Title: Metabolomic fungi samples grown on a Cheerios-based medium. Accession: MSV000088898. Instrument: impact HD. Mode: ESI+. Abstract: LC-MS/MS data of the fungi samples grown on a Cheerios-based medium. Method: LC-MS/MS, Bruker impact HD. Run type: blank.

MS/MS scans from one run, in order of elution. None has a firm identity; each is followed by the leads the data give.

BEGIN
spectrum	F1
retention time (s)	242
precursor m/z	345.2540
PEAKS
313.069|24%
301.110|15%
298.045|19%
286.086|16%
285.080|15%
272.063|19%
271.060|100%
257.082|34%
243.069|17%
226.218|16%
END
Ion formula C21H33N2O2+; adduct and structure open. This scan alone may not settle the call. Much of the strong signal is not assigned to this ion.

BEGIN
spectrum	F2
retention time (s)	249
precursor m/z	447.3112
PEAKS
429.303|19% [C27H41O4+ (loss of H2O)]
393.278|9% [C27H37O2+ (loss of 3 H2O)]
288.207|10%
287.203|35% [C19H27O2+]
271.201|8%
270.195|18%
269.191|100% [C19H25O+]
251.181|19%
147.117|9% [C11H15+]
113.060|8% [C6H9O2+]
END
C27H43O5+; most likely C27H42O5 as [M+H]+. No structure assigned.

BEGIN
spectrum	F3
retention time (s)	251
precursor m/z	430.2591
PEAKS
430.258|84% [precursor]
413.254|28%
412.250|67% [C25H34NO4+ (loss of H2O)]
260.091|36% [C14H14NO4+]
222.077|100% [C11H12NO4+]
189.163|15%
187.148|26% [C14H19+]
163.039|93% [C9H7O3+]
145.101|14% [C11H13+]
123.081|25% [C8H11O+]
END
Likely Stachybotramide, CC1CCC2C(C)(C)C(O)CCC2(C)C12Cc1c(O)cc3c(c1O2)CN(CCO)C3=O or a close isomer (C25H35NO5, [M+H]+).
Chance of each structure for C25H35NO5 [M+H]+: Stachybotramide, CC1CCC2C(C)(C)C(O)CCC2(C)C12Cc1c(O)cc3c(c1O2)CN(CCO)C3=O 29%; Chartarlactam H, CC1CCC2C(C)(C)C(O)CCC2(C)C12Cc1c(O)cc3c(c1O2)C(=O)N(CCO)C3 4%; none of these 67%

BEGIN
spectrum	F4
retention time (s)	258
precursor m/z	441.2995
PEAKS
441.300|31% [precursor]
411.216|100%
383.222|33% [C24H31O4+ (loss of C4H10)]
365.212|32%
337.216|17% [C23H29O2+]
284.176|16%
283.170|34% [C19H23O2+]
259.170|18% [C17H23O2+]
213.164|23% [C16H21+]
119.085|41% [C9H11+]
END
Ion formula probably C28H41O4+. The call may need more than this one scan.

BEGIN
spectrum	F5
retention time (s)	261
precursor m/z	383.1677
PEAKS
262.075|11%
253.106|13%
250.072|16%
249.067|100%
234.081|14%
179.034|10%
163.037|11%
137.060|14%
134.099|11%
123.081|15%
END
No annotation.

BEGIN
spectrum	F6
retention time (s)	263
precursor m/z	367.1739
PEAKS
367.172|8% [precursor]
365.194|8%
365.152|7%
237.108|8%
163.040|100% [C9H7O3+]
137.057|10%
136.109|7%
123.082|10% [C8H11O+]
121.063|10% [C6H10NaO+]
109.099|8%
END
Ion formula probably C17H28NaO7+. The call may need more than this one scan.

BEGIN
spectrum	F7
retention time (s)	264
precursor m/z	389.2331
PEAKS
372.226|5%
371.223|21% [C23H31O4+ (loss of H2O)]
353.212|9% [C23H29O3+ (loss of 2 H2O)]
191.180|7% [C14H23+]
189.165|4% [C14H21+]
182.054|4%
181.050|42% [C9H9O4+]
164.043|9%
163.040|100% [C9H7O3+]
135.044|5% [C8H7O2+]
END
Tentatively Mer-NF5003E, CC1CCC2C(C)(C)C(O)CCC2(C)C12Cc1c(O)cc(CO)c(C=O)c1O2 or a related isomer (C23H32O5, [M+H]+).
Chance of each structure for C23H32O5 [M+H]+: Mer-NF5003E, CC1CCC2C(C)(C)C(O)CCC2(C)C12Cc1c(O)cc(CO)c(C=O)c1O2 36%; Myrothecisin D, CC1CCC2C(=CCC(O)C2(C)C)C1(C)Cc1c(O)cc(CO)c(C=O)c1O 19%; CC1CCC2C(C)(C)C(O)CCC2(C)C12Cc1c(cc(CO)c(C=O)c1O)O2 13%; none of these 32%

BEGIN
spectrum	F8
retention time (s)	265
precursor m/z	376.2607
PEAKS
376.261|100% [precursor]
358.250|3% [C21H32N3O2+ (loss of H2O)]
303.191|7%
302.187|31% [C17H24N3O2+ (loss of C4H10O)]
293.189|15% [C16H25N2O3+ (loss of C5H9N)]
292.203|28% [C16H26N3O2+ (*Nc1cc(NC(=O)C(C)(C)C)cc(NC(=O)C(C)(C)C)c1)]
275.177|11% [C16H23N2O2+ (*c1cc(NC(=O)C(C)(C)C)cc(NC(=O)C(C)(C)C)c1)]
218.130|9% [C12H16N3O+]
209.130|17% [C11H17N2O2+]
208.146|5% [C11H18N3O+]
END
[M+H]+ of C21H33N3O3, probably CC(C)(C)C(=O)Nc1cc(NC(=O)C(C)(C)C)cc(NC(=O)C(C)(C)C)c1.
Chance of each structure for C21H33N3O3 [M+H]+: CC(C)(C)C(=O)Nc1cc(NC(=O)C(C)(C)C)cc(NC(=O)C(C)(C)C)c1 71%; none of these 29%

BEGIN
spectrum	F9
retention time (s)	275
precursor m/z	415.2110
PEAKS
163.039|31% [C9H7O3+]
135.080|25% [C9H11O+]
123.043|10%
121.100|7%
120.088|9%
119.086|100% [C9H11+]
108.090|8%
107.085|15% [C8H11+]
91.054|10% [C7H7+]
81.072|8%
END
Ion formula probably C24H31O6+.
Chance of each structure: COCC(Cc1ccc(OC)c(OC)c1)C(COC)Cc1cc(OC)c2c(c1)OCO2 as [M+H-H2O]+ 30%; Dimethyldibenzylidene sorbitol, Cc1ccc(C2OC3COC(c4ccc(C)c(C)c4)OC3C(C(O)CO)O2)cc1C as [M+H]+ 8%; none of these 62%

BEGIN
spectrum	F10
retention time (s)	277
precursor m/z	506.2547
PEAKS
490.251|13%
489.248|33%
488.244|100% [C30H34NO5+ (loss of H2O)]
471.236|26%
470.233|77% [C30H32NO4+ (loss of 2 H2O)]
437.235|90% [C27H33O5+ (loss of C3H3NO)]
281.066|12%
280.058|15%
255.150|13%
159.092|15%
END
Ion formula probably C30H36NO6+.

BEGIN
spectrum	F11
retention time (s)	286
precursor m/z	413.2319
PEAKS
413.232|19% [precursor]
354.216|3%
353.213|13% [C23H29O3+ (loss of C2H4O2)]
191.181|6% [C14H23+]
165.057|5%
164.043|8%
163.039|100% [C9H7O3+]
119.086|2%
END
Tentatively Stachybotrysin B, CC(=O)OC1CCC2(C)C(CCC(C)C23Cc2c(O)cc(CO)c(C=O)c2O3)C1(C)C or a related isomer (C25H34O6, [M+H-H2O]+).
Chance of each structure for C25H34O6 [M+H-H2O]+: Stachybotrysin B, CC(=O)OC1CCC2(C)C(CCC(C)C23Cc2c(O)cc(CO)c(C=O)c2O3)C1(C)C 6%; Myrothecisin C, CC(=O)OC1CC=C2C(CCC(C)C2(C)Cc2c(O)cc(CO)c(C=O)c2O)C1(C)C 5%; none of these 89%

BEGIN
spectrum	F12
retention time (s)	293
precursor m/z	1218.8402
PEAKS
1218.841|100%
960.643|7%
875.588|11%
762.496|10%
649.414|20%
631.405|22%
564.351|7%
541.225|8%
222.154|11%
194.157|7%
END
Ion formula probably C62H112N11O13+.

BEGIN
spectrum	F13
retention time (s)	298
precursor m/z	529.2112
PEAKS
529.203|10%
293.100|15%
292.096|100% [C16H15NNaO3+]
260.108|13% [C18H14NO+]
255.120|12%
238.124|36% [C16H16NO+ (*CC(Cc1ccccc1)NC(=O)c1ccccc1)]
197.080|11% [C8H14NaO4+]
181.084|13% [C8H14NaO3+]
137.058|13%
123.043|22%
END
[M+Na]+ of C32H30N2O4, probably Asperphenamate, O=C(NC(COC(=O)C(Cc1ccccc1)NC(=O)c1ccccc1)Cc1ccccc1)c1ccccc1.
Chance of each structure for C32H30N2O4 [M+Na]+: Asperphenamate, O=C(NC(COC(=O)C(Cc1ccccc1)NC(=O)c1ccccc1)Cc1ccccc1)c1ccccc1 85%; none of these 15%

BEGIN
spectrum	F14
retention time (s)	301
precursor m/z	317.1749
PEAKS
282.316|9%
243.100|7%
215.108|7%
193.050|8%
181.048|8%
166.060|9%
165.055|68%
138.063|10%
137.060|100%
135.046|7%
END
No confident match or formula.

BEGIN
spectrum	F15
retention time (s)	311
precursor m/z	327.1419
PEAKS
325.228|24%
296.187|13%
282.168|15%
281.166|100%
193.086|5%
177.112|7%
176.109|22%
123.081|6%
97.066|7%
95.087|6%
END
Low-mass fragments fit 97.066 C6H9O+, 95.087 C7H11+.

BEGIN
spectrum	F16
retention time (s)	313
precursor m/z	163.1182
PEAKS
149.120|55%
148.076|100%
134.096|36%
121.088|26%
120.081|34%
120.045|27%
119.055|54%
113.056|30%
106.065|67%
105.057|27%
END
Unassigned.

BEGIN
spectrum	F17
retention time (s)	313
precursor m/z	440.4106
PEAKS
440.411|55% [precursor]
341.325|29%
340.321|100% [C21H42NO2+]
300.290|21% [C18H38NO2+]
284.267|17%
283.264|70% [C18H35O2+]
237.111|9%
123.117|11% [C9H15+]
123.042|7%
102.091|15%
END
Ion formula probably C27H54NO3+. This scan alone may not settle the call.

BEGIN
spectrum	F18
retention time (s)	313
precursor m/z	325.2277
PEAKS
325.227|16% [precursor]
296.189|9%
282.171|24%
281.165|100% [C18H21N2O+ (loss of C3H8)]
176.106|20%
139.076|7%
123.079|5%
121.103|9% [C9H13+]
109.101|5% [C8H13+]
107.086|8% [C8H11+]
END
Ion formula probably C21H29N2O+. This scan alone may not settle the call.

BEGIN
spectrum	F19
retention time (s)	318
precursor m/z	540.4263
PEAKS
540.426|24% [precursor]
436.284|12%
366.336|9% [C23H44NO2+]
341.325|24%
340.322|100% [C21H42NO2+]
300.293|4% [C18H38NO2+]
284.267|6%
283.263|40% [C18H35O2+]
123.117|22% [C9H15+]
102.093|11% [C5H12NO+]
END
C31H58NO6+; most likely C31H57NO6 as [M+H]+. No structure assigned.
Chance of each structure for C31H57NO6 [M+H]+: CCCCCCCCCCCCCCCC(=O)OCCN1C(C)(C)CC(OC(=O)CCC(=O)O)CC1(C)C (in silico) 23%; none of these 77%

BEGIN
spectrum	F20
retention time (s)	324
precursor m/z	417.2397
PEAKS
255.120|9%
206.121|8%
193.088|6% [C11H13O3+]
151.059|11%
150.056|100% [C8H8NO2+]
132.046|13% [C8H6NO+]
123.078|8% [C3H11N2O3+]
113.062|6%
106.065|34% [C7H8N+]
99.046|7%
END
Ion formula probably C23H33N2O5+. This ion alone may not settle the call.

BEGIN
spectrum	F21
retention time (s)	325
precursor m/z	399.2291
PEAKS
360.131|39%
209.080|9%
183.064|7%
151.062|7%
150.055|100% [C8H8NO2+]
132.045|8% [C8H6NO+]
123.082|15%
121.099|9%
109.100|8%
106.066|34% [C7H8N+]
END
C23H31N2O4+; most likely C23H30N2O4 as [M+H]+. No structure assigned. Class: Benzene and substituted derivatives.
Chance of each structure for C23H30N2O4 [M+H]+: CC(C)(C)OC(=O)Nc1ccc(Cc2ccc(NC(=O)OC(C)(C)C)cc2)cc1 8%; CC(C)COC(=O)Nc1ccc(Cc2ccc(NC(=O)OCC(C)C)cc2)cc1 6%; CCCCOC(=O)Nc1ccc(Cc2ccc(NC(=O)OCCCC)cc2)cc1 6%; none of these 80%

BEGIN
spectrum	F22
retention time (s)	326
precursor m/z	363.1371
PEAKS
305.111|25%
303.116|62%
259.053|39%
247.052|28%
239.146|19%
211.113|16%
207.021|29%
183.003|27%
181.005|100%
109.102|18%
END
Neutral losses: C2H4O2 to 303.116. Low-mass fragments fit 109.102 C8H13+.

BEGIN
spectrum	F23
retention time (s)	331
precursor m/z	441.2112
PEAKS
439.230|87%
311.146|54%
267.120|56% [C12H20NaO5+]
251.128|76% [C14H19O4+]
237.113|78%
181.083|80%
137.058|85%
123.079|100% [C6H12NaO+]
123.042|78%
121.062|74% [C6H10NaO+]
END
C20H34NaO9+; most likely C20H34O9 as [M+Na]+. No structure assigned. This scan alone may not settle the call.

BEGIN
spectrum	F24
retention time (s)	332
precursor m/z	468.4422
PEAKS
468.443|50% [precursor]
369.355|28%
368.354|100% [C23H46NO2+]
328.322|16% [C20H42NO2+]
312.298|13%
311.295|69% [C20H39O2+]
267.123|7%
133.086|18%
102.093|8%
89.060|8%
END
Likely CCCCCCCCCCCCCCCCCC(=O)OCCN1C(C)(C)CC(O)CC1(C)C or a close isomer (C29H57NO3, [M+H]+).
Chance of each structure for C29H57NO3 [M+H]+: CCCCCCCCCCCCCCCCCC(=O)OCCN1C(C)(C)CC(O)CC1(C)C 73%; none of these 27%

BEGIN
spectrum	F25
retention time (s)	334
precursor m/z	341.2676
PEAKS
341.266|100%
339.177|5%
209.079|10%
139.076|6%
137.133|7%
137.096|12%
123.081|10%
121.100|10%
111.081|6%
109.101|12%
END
Low-mass fragments fit 137.133 C10H17+, 123.081 C8H11O+, 109.101 C8H13+.

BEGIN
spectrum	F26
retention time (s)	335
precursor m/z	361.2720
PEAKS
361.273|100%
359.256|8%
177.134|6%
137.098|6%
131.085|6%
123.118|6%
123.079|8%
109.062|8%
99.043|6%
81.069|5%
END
Ion formula probably C23H37O3+. This scan alone may not settle the call.

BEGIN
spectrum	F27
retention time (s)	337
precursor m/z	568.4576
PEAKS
568.458|22% [precursor]
395.374|3%
394.371|4% [C25H48NO2+]
369.357|26%
368.352|100% [C23H46NO2+]
328.323|3%
312.297|6%
311.296|32% [C20H39O2+]
123.117|19% [C9H15+]
102.092|10% [C5H12NO+]
END
C33H62NO6+; most likely C33H61NO6 as [M+H]+. No structure assigned.
Chance of each structure for C33H61NO6 [M+H]+: CCCCCCCCCCCCCCCCCC(=O)OCCN1C(C)(C)CC(OC(=O)CCC(=O)O)CC1(C)C (in silico) 21%; none of these 79%

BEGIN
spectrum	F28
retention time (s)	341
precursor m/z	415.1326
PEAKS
415.130|23% [precursor]
375.120|7%
373.122|11% [C21H22ClO4+ (loss of C2H2O)]
348.127|7%
347.126|29%
346.128|22%
345.127|100% [C20H22ClO3+ (loss of C3H2O2)]
303.115|9% [C18H20ClO2+]
222.008|7%
123.119|8%
END
C23H24ClO5+; most likely C23H23ClO5 as [M+H]+. No structure assigned.
Chance of each structure for C23H23ClO5 [M+H]+: Rubrorotiorin, CCC(C)C=C(C)C=CC1=CC2=C(Cl)C(=O)C3(C)OC(=O)C(C(C)=O)=C3C2=CO1 35%; CCC(C)C=C(C)C=CC1=CC2=C(Cl)C3=C(C(C)=O)C(=O)OC3(C)C(=O)C2=CO1 16%; none of these 49%

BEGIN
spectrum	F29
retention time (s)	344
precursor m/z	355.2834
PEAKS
355.284|100% [precursor]
223.095|8%
209.079|9%
177.129|5% [C12H17O+]
163.075|9%
123.080|18% [C8H11O+]
109.102|7% [C8H13+]
107.086|9% [C8H11+]
95.086|5% [C7H11+]
83.087|7% [C6H11+]
END
Ion formula C21H39O4+; adduct and structure open. This scan alone may not settle the call.

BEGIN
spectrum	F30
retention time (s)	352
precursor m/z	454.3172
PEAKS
251.112|14%
250.108|100%
222.113|31% [C12H16NO3+]
206.082|13% [C11H12NO3+]
204.102|24% [C12H14NO2+]
178.123|37% [C11H16NO+]
176.108|41% [C11H14NO+]
151.112|13% [C10H15O+]
149.096|40% [C10H13O+]
136.076|19% [C8H10NO+]
END
Ion formula probably C25H44NO6+. This ion alone may not settle the call.

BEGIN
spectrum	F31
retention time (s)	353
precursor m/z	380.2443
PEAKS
250.109|40% [C13H16NO4+]
222.113|38% [C12H16NO3+]
204.103|40% [C12H14NO2+]
178.122|23%
177.091|31% [C11H13O2+]
176.107|73% [C11H14NO+]
151.111|25%
149.096|100% [C10H13O+]
136.076|60% [C8H10NO+]
107.050|23% [C7H7O+]
END
C21H34NO5+; most likely C21H33NO5 as [M+H]+. No structure assigned.

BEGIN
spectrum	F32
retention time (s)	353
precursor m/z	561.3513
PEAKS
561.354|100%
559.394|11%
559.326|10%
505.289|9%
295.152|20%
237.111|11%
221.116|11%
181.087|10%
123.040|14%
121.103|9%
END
Neutral losses: C4H8 to 505.289.

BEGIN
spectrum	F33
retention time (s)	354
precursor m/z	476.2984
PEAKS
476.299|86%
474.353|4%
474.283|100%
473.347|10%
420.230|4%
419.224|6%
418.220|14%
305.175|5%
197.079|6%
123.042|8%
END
Ion formula probably C25H43NNaO6+. This scan alone may not settle the call.

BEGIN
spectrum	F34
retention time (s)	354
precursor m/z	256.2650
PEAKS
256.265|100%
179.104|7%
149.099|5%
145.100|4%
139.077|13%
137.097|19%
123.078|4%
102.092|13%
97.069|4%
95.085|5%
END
Ion formula C16H34NO+; adduct and structure open. This scan alone may not settle the call.
